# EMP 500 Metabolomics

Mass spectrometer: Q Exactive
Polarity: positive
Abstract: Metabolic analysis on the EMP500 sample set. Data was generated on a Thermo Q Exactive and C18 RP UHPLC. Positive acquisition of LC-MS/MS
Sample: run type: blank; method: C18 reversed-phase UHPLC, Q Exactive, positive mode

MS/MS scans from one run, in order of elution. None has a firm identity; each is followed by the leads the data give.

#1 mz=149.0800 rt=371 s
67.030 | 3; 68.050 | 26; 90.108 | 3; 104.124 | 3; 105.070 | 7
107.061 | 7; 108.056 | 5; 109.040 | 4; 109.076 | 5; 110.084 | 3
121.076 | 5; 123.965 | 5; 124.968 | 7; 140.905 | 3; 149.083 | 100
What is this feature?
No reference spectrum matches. Formula: undetermined. Small ions: 68.050 C4H6N+, 67.030 C3H3N2+.

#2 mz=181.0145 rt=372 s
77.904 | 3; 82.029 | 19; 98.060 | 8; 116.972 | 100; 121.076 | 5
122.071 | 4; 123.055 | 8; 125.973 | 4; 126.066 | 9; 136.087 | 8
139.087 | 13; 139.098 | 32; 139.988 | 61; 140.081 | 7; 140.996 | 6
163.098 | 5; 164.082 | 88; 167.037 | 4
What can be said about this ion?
Reads as inorganic or metal-containing ion. A better scan would help confirm this. Estimated probability 0.78.

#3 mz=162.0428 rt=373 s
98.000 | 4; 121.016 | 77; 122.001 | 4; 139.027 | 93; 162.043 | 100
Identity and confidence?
Probably not a sample metabolite as such: calcium adduct ion, CaC2H10N4O2+. Estimated probability 0.67.
